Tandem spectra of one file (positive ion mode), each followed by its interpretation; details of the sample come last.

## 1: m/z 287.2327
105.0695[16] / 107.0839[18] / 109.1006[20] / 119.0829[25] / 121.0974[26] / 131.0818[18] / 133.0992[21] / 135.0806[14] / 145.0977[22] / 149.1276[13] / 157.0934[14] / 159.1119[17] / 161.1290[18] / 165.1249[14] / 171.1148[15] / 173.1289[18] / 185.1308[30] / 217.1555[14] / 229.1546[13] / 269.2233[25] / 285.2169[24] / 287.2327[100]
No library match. No confident formula. Mass differences fit H2O to 269.2233. Fragments with one fitting formula: 109.1006 C8H13+. Observed at 653 s.

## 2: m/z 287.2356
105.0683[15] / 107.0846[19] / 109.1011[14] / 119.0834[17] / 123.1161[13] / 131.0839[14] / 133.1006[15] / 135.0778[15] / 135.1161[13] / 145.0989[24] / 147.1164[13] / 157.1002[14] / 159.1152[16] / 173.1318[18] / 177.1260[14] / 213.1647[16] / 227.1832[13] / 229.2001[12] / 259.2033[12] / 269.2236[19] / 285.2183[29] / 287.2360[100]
Composition C20H31O+; not identified further. Estimated probability 1.00. Observed at 655 s.
Annotated peaks: 287.2360 C20H31O+ (precursor) | 269.2236 C20H29+ (H2O lost) | 259.2033 C18H27O+ (C2H4 lost) | 213.1647 C16H21+ (C4H10O lost) | 177.1260 C12H17O+ | 173.1318 C13H17+ | 159.1152 C12H15+ | 157.1002 C12H13+ | 147.1164 C11H15+ | 135.1161 C10H15+ | 133.1006 C10H13+ | 131.0839 C10H11+ | 123.1161 C9H15+ | 109.1011 C8H13+ | 107.0846 C8H11+ | 105.0683 C8H9+

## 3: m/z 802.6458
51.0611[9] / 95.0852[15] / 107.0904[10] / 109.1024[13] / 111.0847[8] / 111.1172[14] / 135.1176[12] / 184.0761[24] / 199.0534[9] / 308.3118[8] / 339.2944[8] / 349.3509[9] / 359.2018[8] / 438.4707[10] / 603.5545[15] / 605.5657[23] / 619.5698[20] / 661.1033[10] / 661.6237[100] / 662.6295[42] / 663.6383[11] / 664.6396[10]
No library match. No confident formula. Mass differences fit C2H8NO4P to 661.6237. Fragments with one fitting formula: 135.1176 C10H15+, 111.1172 C8H15+, 95.0852 C7H11+. Observed at 682 s.

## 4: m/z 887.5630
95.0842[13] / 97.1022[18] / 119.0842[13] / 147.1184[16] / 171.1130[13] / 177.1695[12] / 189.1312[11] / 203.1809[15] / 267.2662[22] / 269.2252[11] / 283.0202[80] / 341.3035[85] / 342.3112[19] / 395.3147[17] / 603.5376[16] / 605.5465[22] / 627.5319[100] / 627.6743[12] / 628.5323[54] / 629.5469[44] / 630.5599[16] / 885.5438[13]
Best ion formula, uncertain: C47H84O13P+. A better scan would help confirm this. Estimated probability 0.72. Observed at 692 s.
Annotated peaks: 629.5469 C41H73O4+ | 627.5319 C41H71O4+ | 605.5465 C39H73O4+ | 603.5376 C39H71O4+ | 395.3147 C24H43O4+ | 341.3035 C21H41O3+ | 283.0202 C8H12O9P+ | 269.2252 C20H29+ | 267.2662 C18H35O+ | 119.0842 C9H11+ | 97.1022 C7H13+ | 95.0842 C7H11+

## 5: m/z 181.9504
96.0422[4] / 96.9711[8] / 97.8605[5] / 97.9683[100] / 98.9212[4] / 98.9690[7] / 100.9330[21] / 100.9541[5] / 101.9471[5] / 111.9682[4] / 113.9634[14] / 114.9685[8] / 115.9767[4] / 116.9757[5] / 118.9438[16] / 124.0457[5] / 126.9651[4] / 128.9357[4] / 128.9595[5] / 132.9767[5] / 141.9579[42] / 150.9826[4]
Likely inorganic or metal-containing ion. Estimated probability 0.80. Observed at 760 s.

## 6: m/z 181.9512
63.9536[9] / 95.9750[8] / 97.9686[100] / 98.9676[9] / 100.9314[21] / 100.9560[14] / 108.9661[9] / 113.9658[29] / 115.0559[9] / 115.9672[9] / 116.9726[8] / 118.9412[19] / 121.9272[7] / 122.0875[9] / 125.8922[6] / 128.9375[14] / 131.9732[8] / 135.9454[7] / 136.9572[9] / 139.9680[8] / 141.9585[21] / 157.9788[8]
Likely inorganic or metal-containing ion. Estimated probability 0.80. Observed at 790 s.

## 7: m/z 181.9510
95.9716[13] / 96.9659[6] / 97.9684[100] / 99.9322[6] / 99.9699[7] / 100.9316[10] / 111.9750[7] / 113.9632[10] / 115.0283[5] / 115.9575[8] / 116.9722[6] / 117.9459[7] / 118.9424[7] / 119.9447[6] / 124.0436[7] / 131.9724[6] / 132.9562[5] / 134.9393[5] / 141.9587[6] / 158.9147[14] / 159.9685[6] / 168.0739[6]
Likely inorganic or metal-containing ion. Estimated probability 0.80. Observed at 793 s.

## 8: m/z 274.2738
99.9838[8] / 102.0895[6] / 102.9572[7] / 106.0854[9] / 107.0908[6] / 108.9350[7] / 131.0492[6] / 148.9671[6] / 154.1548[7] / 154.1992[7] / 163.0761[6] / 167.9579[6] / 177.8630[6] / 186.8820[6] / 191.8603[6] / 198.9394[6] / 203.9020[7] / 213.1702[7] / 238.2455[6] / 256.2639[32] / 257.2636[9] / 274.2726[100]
Best ion formula, uncertain: C16H36NO2+. Observed at 838 s.

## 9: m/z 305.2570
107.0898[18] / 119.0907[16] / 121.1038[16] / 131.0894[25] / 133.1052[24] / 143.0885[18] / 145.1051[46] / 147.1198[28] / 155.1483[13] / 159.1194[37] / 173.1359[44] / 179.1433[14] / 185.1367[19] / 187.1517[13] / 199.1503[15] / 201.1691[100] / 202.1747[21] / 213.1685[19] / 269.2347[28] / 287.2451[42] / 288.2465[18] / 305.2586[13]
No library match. No confident formula. Mass differences fit H2O to 287.2451, 2 H2O to 269.2347. Observed at 876 s.

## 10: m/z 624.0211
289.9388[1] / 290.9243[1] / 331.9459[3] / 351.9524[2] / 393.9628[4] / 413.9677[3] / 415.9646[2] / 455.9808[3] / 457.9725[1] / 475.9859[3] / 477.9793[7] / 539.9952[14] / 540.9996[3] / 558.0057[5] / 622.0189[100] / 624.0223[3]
Likely inorganic or metal-containing ion. Estimated probability 0.80. Observed at 890 s.

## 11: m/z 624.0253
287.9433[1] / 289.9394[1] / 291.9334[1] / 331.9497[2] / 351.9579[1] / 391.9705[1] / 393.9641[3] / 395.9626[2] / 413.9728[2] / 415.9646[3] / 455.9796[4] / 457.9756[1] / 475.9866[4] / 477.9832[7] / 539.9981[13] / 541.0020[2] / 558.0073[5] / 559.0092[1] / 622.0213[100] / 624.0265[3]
Likely inorganic or metal-containing ion. A better scan would help confirm this. Estimated probability 0.62. Observed at 892 s.

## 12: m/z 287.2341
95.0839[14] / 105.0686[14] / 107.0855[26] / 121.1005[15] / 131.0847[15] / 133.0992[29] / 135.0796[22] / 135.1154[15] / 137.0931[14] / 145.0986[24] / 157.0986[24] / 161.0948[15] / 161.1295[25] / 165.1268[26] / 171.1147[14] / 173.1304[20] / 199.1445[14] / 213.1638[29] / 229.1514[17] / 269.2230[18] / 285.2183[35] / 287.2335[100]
Best ion formula, uncertain: C20H31O+. Observed at 892 s.

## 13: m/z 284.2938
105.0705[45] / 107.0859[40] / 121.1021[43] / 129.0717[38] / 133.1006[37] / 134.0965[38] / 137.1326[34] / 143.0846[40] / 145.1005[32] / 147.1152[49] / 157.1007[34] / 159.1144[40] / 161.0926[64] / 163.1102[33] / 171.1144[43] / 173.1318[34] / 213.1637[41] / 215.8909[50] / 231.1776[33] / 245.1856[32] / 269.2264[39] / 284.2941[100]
Best ion formula, uncertain: C18H38NO+. A better scan would help confirm this. Some main peaks are unassigned, so the spectrum may be mixed. Observed at 894 s.

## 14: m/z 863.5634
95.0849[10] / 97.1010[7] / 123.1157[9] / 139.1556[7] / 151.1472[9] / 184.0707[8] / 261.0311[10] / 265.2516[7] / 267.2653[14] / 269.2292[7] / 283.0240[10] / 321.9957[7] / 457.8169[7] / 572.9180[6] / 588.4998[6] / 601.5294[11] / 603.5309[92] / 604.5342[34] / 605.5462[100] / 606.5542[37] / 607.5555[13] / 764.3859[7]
C45H84O13P+; most likely C45H83O13P as [M+H]+. No structure assigned. Likely class: Glycerophospholipids. Estimated probability 0.74. Observed at 929 s.
Annotated peaks: 605.5462 C39H73O4+ | 603.5309 C39H71O4+ | 267.2653 C18H35O+ | 265.2516 C18H33O+ | 151.1472 C11H19+ | 123.1157 C9H15+ | 97.1010 C7H13+ | 95.0849 C7H11+

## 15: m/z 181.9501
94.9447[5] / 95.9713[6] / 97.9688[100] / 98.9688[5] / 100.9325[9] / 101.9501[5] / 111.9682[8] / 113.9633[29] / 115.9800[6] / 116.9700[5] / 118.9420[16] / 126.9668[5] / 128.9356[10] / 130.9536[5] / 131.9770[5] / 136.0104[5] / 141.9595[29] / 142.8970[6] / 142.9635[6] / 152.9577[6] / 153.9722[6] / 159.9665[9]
Likely inorganic or metal-containing ion. Estimated probability 0.80. Observed at 992 s.

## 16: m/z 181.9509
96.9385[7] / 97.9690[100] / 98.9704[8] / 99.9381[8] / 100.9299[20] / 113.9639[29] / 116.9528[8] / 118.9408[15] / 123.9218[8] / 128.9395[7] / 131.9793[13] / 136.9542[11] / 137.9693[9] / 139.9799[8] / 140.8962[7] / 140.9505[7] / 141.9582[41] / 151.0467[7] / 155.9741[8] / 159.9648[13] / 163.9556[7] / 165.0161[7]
Likely inorganic or metal-containing ion. Estimated probability 0.80. Observed at 1026 s.

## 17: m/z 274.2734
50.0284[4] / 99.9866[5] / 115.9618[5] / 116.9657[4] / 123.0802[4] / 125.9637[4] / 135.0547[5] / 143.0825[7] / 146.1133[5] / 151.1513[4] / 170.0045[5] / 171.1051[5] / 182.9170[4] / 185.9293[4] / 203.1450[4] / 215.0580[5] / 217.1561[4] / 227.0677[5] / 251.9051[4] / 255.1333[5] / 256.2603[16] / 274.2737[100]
Best ion formula, uncertain: C16H36NO2+. Observed at 1078 s.

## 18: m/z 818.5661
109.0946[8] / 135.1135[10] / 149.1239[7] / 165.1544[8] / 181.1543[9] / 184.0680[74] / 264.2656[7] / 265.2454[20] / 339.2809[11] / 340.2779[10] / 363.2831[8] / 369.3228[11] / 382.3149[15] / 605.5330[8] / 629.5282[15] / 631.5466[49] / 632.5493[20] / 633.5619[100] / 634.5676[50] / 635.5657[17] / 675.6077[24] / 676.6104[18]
Best ion formula, uncertain: C47H81NO8P+. Observed at 1119 s.

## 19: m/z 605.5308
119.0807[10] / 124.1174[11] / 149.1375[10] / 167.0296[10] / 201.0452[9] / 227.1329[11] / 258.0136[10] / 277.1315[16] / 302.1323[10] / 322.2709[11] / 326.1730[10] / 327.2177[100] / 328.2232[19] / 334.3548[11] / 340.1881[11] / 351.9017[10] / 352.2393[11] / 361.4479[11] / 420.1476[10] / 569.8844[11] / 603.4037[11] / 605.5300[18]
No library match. No confident formula. Observed at 1120 s.

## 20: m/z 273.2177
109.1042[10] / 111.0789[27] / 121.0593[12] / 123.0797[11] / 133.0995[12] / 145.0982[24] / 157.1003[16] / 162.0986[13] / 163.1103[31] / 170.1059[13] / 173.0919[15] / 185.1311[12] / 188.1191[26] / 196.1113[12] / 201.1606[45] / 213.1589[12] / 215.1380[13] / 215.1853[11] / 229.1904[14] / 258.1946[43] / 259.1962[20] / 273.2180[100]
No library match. Ranked ion formulas (unconfirmed): C14H29N2O3+ (score 0.13, explains 66%). Observed at 1125 s.

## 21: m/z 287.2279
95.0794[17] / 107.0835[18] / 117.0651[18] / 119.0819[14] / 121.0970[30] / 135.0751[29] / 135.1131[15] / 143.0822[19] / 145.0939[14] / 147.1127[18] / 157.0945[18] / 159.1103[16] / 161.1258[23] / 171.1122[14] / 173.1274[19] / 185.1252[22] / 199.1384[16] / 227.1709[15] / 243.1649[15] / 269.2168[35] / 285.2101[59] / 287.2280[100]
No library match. No confident formula. Mass differences fit H2O to 269.2168. Observed at 1126 s.

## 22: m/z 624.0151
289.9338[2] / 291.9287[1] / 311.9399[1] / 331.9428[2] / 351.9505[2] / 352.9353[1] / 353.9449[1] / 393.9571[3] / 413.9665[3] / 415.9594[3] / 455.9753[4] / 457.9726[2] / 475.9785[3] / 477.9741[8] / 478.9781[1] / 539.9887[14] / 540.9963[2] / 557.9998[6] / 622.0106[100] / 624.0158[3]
Likely inorganic or metal-containing ion. Estimated probability 0.80. Observed at 1128 s.

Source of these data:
MS platform: maXis
Sample metadata: method: aqueous extract, maXis; run type: blank
Project: Human dataset
MassIVE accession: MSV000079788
